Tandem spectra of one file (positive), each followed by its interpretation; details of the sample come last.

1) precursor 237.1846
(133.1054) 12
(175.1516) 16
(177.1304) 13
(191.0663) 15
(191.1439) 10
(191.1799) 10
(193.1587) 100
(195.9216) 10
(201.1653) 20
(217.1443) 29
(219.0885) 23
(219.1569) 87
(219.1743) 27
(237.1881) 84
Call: The ion is C15H25O2+. tR 15.2 min.

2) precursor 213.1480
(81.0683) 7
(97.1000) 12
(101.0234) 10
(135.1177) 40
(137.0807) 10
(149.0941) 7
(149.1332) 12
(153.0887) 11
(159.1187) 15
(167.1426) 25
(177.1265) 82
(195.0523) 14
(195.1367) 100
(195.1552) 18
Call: Mass differences fit H2O to 195.1367, 2 H2O to 177.1265, CH2O2 to 167.1426, CH2O2 + H2O to 149.1332. Ranked ion formulas (unconfirmed): C12H21O3+ (57% of fragment height). Under C12H21O3+: assigned ions: 195.1367 C12H19O2+, 177.1265 C12H17O+, 167.1426 C11H19O+, 159.1187 C12H15+, 149.1332 C11H17+, 135.1177 C10H15+, 101.0234 C4H5O3+, 97.1000 C7H13+. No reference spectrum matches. tR 15.3 min.

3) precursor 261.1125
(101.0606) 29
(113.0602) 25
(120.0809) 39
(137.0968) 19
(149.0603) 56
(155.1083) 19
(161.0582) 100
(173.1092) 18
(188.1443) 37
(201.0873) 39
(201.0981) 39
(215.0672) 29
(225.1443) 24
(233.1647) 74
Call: By mass alone: 155.1083 C9H15O2+. No formula scored well. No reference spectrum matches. tR 15.3 min.

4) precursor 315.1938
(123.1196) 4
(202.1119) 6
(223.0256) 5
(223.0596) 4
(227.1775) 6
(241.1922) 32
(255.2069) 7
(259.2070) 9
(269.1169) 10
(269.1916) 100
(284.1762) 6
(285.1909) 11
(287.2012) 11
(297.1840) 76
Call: Mass differences fit H2O to 297.1840, CO to 287.2012, C2H2O3 to 241.1922. No formula scored well. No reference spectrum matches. tR 15.2 min.

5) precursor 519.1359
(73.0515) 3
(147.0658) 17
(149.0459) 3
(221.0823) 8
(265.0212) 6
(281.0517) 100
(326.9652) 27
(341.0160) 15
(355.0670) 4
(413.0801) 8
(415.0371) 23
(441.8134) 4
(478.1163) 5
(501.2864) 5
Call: Reads as siloxane background ion. Estimated probability 0.95. tR 15.4 min.

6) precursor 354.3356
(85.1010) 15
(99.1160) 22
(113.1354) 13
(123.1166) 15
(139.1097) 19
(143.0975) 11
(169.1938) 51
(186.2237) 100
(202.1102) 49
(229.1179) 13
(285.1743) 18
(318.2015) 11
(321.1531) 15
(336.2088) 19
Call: Ion formula probably C22H44NO2+. Estimated probability 0.79. tR 15.2 min.
Possible structures for C22H43NO2 [M+H]+ (probability): N-dodecyl-10-oxodecanamide, CCCCCCCCCCCCNC(=O)CCCCCCCCC=O 14% | not listed 86%
Peaks: 85.1010: C6H13+ | 99.1160: C7H15+ | 123.1166: C9H15+ | 169.1938: C12H25+ | 186.2237: C12H28N+

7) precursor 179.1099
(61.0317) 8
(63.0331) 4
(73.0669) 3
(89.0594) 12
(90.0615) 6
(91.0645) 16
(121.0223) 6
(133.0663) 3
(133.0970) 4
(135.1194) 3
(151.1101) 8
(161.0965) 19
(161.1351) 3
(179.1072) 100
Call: Mass differences fit CO2 to 135.1194. By mass alone: 89.0594 C4H9O2+. No formula scored well. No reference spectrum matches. tR 15.3 min.

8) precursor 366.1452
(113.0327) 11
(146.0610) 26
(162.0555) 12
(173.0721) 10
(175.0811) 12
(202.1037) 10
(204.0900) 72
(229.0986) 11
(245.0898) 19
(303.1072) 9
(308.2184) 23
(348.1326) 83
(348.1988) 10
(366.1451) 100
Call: Ranked ion formulas (unconfirmed): C18H19F3N3O2+ (86% of fragment height). If right, neutral C18H18F3N3O2, [M+H]+. Under C18H19F3N3O2+: fragments: 348.1326 C18H17F3N3O+, 229.0986 C13H13N2O2+, 162.0555 C9H8NO2+, 113.0327 C2H4F3N2+. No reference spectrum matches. tR 15.4 min.

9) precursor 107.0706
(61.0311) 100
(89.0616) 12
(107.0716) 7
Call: C4H11O3+; most likely C4H10O3 as [M+H]+. No structure assigned. Some main peaks are unassigned, so the spectrum may be mixed. tR 15.2 min.

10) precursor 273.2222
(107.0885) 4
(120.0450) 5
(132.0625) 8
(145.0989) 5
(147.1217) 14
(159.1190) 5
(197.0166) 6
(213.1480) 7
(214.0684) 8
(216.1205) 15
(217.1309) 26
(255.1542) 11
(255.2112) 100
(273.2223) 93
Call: C19H29O+; most likely C19H28O as [M+H]+. No structure assigned. Estimated probability 0.81. tR 15.4 min.
Peaks: 255.2112: C19H27+ loss of H2O | 273.2223: precursor

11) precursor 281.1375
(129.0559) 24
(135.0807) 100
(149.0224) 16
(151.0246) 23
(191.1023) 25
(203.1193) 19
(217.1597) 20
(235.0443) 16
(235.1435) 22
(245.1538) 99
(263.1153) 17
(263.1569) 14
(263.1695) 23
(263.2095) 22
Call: Ion formula probably C15H21O5+. A better scan would help confirm this. tR 15.2 min.

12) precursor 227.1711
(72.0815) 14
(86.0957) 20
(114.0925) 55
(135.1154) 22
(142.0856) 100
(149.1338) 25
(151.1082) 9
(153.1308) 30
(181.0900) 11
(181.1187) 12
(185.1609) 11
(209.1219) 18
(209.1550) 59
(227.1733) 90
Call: Mass differences fit C2H2O to 185.1609. By mass alone: 86.0957 C5H12N+. No formula scored well. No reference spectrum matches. tR 15.3 min.

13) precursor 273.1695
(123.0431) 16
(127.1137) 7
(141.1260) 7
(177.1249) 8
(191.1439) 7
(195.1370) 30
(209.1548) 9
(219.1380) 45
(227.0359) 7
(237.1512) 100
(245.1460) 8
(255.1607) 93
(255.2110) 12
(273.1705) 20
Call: C14H25O5+; most likely C14H24O5 as [M+H]+. No structure assigned. Estimated probability 0.83. tR 15.3 min.
Peaks: 123.0431: C7H7O2+ | 141.1260: C9H17O+ | 191.1439: C13H19O+ loss of CH6O4 | 195.1370: C12H19O2+ loss of C2H6O3 | 209.1548: C13H21O2+ loss of CH2O2 + H2O | 219.1380: C14H19O2+ loss of 3 H2O | 237.1512: C14H21O3+ loss of 2 H2O | 255.1607: C14H23O4+ loss of H2O | 273.1705: precursor

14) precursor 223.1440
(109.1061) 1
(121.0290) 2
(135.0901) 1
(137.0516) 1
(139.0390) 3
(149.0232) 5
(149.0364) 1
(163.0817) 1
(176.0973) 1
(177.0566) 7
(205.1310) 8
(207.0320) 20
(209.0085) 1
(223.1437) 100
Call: Reads as siloxane background ion. Estimated probability 0.95. tR 15.4 min.

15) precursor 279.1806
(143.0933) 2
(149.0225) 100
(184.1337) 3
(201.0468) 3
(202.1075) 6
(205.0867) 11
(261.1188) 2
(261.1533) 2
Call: Ranked ion formulas (unconfirmed): C14H23N4O2+ (51% of fragment height). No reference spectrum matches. tR 15.3 min.

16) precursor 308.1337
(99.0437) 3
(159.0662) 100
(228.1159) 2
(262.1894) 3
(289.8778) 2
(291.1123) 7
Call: Ion formula probably C12H22NO8+. Estimated probability 0.53. tR 15.3 min.
Peaks: 159.0662: C7H11O4+

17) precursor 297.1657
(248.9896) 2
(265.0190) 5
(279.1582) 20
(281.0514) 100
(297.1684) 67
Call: Reads as siloxane background ion. Estimated probability 0.95. tR 15.2 min.

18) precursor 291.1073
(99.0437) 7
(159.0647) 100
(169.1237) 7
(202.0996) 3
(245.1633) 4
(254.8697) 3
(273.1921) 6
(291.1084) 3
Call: Mass differences fit C5H8O4 to 159.0647. Ranked ion formulas (unconfirmed): C12H19O8+ (39% of fragment height). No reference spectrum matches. tR 15.3 min.

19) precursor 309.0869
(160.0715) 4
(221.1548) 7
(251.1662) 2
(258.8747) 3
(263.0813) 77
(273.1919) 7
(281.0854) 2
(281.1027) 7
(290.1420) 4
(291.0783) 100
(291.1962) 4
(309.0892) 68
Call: Mass differences fit H2O to 291.0783, CH2O2 to 263.0813. Ranked ion formulas (unconfirmed): C17H13N2O4+ (48% of fragment height). If right, neutral C17H12N2O4, [M+H]+. Under C17H13N2O4+: assigned ions: 291.0783 C17H11N2O3+, 263.0813 C16H11N2O2+. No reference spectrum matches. tR 15.4 min.

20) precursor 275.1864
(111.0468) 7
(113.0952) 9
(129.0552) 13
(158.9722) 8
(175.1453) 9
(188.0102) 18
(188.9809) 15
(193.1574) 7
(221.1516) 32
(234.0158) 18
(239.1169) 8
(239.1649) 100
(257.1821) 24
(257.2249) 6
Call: Ion formula probably C14H27O5+. A better scan would help confirm this. Estimated probability 0.79. tR 15.3 min.
Peaks: 113.0952: C7H13O+ | 129.0552: C6H9O3+ | 193.1574: C13H21O+ loss of CH6O4 | 221.1516: C14H21O2+ loss of 3 H2O | 239.1649: C14H23O3+ loss of 2 H2O

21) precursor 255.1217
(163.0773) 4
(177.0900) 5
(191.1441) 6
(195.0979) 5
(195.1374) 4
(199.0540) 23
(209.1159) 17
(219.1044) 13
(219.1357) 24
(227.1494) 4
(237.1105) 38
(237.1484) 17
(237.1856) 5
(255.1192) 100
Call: Mass differences fit H2O to 237.1105, CH2O2 to 209.1159. No formula scored well. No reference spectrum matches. tR 15.3 min.

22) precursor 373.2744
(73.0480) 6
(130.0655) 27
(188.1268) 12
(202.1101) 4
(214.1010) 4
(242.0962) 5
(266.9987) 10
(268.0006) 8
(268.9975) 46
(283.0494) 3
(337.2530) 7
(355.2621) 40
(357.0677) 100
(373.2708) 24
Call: Ion formula probably C24H37O3+. Some main peaks are unassigned, so the spectrum may be mixed. tR 15.4 min.

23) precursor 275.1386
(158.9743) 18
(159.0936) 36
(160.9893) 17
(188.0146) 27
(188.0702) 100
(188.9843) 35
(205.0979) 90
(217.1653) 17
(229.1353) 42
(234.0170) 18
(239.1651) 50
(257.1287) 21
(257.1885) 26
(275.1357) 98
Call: C15H19N2O3+; most likely C15H18N2O3 as [M+H]+. No structure assigned. tR 15.3 min.

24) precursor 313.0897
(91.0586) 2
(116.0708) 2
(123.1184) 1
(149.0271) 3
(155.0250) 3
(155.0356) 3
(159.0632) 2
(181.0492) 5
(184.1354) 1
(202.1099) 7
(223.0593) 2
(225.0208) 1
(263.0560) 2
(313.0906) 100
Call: Mass differences fit C5H8O4 to 181.0492. By mass alone: 123.1184 C9H15+, 116.0708 C5H10NO2+. No formula scored well. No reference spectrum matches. tR 15.3 min.

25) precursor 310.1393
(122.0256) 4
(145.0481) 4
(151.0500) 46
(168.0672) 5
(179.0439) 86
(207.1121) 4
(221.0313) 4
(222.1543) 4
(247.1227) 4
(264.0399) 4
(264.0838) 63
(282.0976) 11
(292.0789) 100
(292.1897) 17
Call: Reads as calcium adduct ion (CaC14H26N2OS+). Estimated probability 0.55. tR 15.3 min.

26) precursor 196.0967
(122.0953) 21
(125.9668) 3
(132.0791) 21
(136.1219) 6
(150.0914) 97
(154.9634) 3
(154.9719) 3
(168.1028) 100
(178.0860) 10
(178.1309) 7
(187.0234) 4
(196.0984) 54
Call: [M+H]+ of C10H13NO3; best candidate, uncertain: 2-(2-formylpyrrol-1-yl)-3-methylbutanoic acid, CC(C)C(C(=O)O)n1cccc1C=O. Estimated probability 0.53. tR 15.4 min.
Possible structures for C10H13NO3 [M+H]+ (probability): 2-(2-formylpyrrol-1-yl)-3-methylbutanoic acid, CC(C)C(C(=O)O)n1cccc1C=O 53% | 5-formyl-4-(2-methylpropyl)-1H-pyrrole-3-carboxylic acid, CC(C)Cc1c(C(=O)O)c[nH]c1C=O 4% | 3-tert-butyl-4-formyl-1H-pyrrole-2-carboxylic acid, CC(C)(C)c1c(C=O)c[nH]c1C(=O)O 3% | not listed 40%
Peaks: 122.0953: C8H12N+ loss of C2H2O3 | 150.0914: C9H12NO+ loss of CH2O2 | 168.1028: C9H14NO2+ loss of CO | 178.0860: C10H12NO2+ loss of H2O | 196.0984: precursor

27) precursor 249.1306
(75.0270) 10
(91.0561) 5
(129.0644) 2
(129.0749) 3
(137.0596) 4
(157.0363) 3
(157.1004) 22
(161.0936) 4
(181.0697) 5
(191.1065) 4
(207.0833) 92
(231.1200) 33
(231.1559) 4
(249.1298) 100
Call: Ion formula probably C15H21OS+. Estimated probability 0.83. tR 15.3 min.
Peaks: 75.0270: C3H7S+ | 91.0561: C4H11S+ | 157.1004: C12H13+ loss of C3H8OS | 181.0697: C10H13OS+ loss of C5H8 | 207.0833: C12H15OS+ loss of C3H6 | 231.1200: C15H19S+ loss of H2O | 249.1298: precursor

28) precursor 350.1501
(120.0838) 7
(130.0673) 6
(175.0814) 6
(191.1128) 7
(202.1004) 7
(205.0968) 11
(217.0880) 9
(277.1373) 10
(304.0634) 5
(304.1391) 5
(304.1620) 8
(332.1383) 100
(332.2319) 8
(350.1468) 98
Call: C20H20N3O3+; most likely C20H19N3O3 as [M+H]+. No structure assigned. A better scan would help confirm this. Estimated probability 0.91. tR 15.3 min.
Possible structures for C20H19N3O3 [M+H]+ (probability): O=C1NC(Cc2ccccc2)C(=O)N2C1CC1(O)c3ccccc3NC21 43% | O=C1NC(Cc2cn(O)c3ccccc23)C(=O)NC1Cc1ccccc1 4% | not listed 53%
Peaks: 205.0968: C11H13N2O2+ | 217.0880: C13H13O3+ | 332.1383: C20H18N3O2+ loss of H2O | 350.1468: precursor

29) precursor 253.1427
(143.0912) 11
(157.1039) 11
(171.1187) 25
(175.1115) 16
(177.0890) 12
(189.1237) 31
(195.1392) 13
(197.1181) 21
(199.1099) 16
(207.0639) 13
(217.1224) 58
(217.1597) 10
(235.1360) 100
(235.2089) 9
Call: Mass differences fit 2 H2O to 217.1224, 3 H2O to 199.1099. No formula scored well. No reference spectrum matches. tR 15.4 min.

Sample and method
Species: Aspergillus sydowii
Acquired on: TripleTOF 5600
Study design: Aspergillus sydowii was grown at optimal (1 M) and saturated (5.13 M) NaCl to study the metabolome under hypersaline stress. Culture supernatants were compared with their matching salt media controls without the fungus.
Strain: EXF-12860
Method: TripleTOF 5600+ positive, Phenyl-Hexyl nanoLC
Treatment: 1 M NaCl (optimal)
Time: 4 days
Material: culture supernatant
Data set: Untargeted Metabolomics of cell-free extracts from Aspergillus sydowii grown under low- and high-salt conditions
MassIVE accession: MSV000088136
